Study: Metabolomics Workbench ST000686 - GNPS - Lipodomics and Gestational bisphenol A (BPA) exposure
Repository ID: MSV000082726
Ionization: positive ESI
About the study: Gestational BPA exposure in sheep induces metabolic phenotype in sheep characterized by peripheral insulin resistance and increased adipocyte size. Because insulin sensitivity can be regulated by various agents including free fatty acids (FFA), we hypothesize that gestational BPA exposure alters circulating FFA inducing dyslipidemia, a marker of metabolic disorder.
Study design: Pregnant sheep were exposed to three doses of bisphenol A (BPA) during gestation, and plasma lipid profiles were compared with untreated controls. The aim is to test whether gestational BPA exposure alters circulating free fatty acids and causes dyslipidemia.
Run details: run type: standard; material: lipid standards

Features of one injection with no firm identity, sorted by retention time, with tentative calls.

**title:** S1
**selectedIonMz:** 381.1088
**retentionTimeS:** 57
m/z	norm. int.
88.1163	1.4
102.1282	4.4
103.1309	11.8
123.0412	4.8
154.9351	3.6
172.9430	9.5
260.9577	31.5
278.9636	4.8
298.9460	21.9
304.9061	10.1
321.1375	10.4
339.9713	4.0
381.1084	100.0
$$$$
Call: Ion formula C20H22KO5+; adduct and structure open. Another ion of the same compound would help confirm this.

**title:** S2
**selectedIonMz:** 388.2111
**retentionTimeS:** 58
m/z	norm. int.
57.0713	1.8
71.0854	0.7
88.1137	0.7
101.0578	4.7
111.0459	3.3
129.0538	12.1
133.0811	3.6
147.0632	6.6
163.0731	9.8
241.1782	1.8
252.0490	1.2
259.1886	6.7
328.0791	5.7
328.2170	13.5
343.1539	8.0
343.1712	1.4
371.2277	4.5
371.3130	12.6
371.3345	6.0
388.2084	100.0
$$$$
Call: Losses from the precursor: C2H7N to 343.1539. Small ions: 57.0713 C4H9+. No confident formula. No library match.

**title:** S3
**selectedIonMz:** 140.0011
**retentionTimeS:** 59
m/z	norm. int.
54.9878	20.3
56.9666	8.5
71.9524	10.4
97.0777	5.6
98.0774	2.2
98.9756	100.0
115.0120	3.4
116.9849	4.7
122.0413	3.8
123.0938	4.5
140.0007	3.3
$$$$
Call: Likely inorganic or metal-containing ion. Confidence 0.80.

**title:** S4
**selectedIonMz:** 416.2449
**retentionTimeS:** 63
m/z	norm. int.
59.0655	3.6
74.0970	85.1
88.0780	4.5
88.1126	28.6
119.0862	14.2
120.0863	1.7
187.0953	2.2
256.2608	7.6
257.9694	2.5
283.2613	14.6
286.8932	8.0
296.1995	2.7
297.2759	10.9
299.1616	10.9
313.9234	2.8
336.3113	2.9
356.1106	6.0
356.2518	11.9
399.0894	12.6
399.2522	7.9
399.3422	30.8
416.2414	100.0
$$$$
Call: Small ions: 88.1126 C5H14N+, 74.0970 C4H12N+. No confident formula. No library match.

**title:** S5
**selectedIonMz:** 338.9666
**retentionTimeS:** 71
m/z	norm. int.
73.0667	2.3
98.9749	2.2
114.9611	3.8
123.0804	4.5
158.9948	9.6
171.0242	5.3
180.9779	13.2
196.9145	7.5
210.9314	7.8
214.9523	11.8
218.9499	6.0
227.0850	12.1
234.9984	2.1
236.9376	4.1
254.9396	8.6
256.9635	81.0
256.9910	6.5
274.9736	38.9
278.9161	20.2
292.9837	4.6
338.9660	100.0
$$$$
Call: Likely inorganic or metal-containing ion. Confidence 0.80.

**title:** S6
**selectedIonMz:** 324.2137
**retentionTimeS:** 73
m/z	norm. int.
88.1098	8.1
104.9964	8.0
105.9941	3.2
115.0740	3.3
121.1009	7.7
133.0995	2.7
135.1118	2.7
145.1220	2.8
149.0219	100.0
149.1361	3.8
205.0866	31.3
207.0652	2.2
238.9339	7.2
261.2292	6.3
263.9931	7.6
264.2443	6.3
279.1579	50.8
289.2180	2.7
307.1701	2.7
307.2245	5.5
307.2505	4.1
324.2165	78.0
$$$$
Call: Losses from the precursor: C2H7N to 279.1579. Candidate ion formulas, none certain: C18H30NO4+ 0.13. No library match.

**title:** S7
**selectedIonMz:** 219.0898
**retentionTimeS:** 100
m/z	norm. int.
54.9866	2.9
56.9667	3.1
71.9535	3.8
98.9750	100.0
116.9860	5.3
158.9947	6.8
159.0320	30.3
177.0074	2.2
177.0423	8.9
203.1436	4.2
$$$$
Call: Likely metal adduct ion. Confidence 0.71.

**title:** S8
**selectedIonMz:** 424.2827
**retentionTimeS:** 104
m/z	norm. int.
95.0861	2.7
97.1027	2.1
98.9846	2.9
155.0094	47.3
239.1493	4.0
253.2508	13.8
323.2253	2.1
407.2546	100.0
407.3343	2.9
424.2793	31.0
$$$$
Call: Losses from the precursor: NH3 to 407.2546. Candidate ion formulas, none certain: C20H43NO6P+ 0.47; C25H39NNaO3+ 0.09. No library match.

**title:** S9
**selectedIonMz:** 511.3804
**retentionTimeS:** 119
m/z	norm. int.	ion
86.0967	4.3	C5H12N+
104.1071	17.5	C5H14NO+
105.1103	4.6
124.9993	5.6
184.0726	100.0	C5H15NO4P+
185.0754	28.4
328.2917	4.6
493.3463	36.3
509.7122	2.8
$$$$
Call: Likely formula C25H52NO6P ([M+NH4]+, ion C25H56N2O6P+). Likely class: Glycerophospholipids. Confidence 0.75.

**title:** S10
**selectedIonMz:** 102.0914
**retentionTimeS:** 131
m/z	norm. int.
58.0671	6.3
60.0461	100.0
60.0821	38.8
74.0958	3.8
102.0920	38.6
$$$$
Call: Ion formula probably C5H12NO+.

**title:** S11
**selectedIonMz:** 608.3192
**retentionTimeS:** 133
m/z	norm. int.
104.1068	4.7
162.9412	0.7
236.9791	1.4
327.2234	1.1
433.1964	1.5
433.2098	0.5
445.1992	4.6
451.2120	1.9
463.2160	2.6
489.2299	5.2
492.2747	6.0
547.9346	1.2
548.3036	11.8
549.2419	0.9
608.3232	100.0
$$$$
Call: Small ions: 104.1068 C5H14NO+. Commonly read as 104.1068 (choline), though other structures fit. Candidate ion formulas, none certain: C28H51NO11P+ 0.17. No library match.

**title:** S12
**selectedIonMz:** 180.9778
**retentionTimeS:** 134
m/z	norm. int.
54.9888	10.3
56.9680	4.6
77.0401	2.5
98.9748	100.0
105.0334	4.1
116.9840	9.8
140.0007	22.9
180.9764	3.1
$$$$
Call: Likely inorganic or metal-containing ion. Confidence 0.80.

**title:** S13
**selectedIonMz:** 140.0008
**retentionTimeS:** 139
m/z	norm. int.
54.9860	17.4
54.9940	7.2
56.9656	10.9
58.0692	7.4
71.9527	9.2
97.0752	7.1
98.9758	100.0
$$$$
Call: Likely inorganic or metal-containing ion. Confidence 0.80.

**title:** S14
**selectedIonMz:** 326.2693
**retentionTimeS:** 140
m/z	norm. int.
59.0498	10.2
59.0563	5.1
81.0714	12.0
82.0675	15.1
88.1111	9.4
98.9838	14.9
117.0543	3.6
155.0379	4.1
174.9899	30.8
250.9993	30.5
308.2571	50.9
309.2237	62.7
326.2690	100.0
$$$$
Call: Losses from the precursor: H2O to 308.2571. Small ions: 88.1111 C5H14N+, 59.0498 C3H7O+. No confident formula. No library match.

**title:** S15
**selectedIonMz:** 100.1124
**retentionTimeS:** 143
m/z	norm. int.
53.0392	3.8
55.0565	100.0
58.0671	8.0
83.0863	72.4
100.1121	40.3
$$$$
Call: Ion formula C6H14N+; adduct and structure open.

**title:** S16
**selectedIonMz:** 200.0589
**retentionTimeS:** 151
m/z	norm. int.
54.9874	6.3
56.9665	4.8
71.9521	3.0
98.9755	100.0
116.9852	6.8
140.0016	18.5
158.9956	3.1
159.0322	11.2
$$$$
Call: Reads as calcium adduct ion (CaC7H14NO3+). Confidence 0.58.
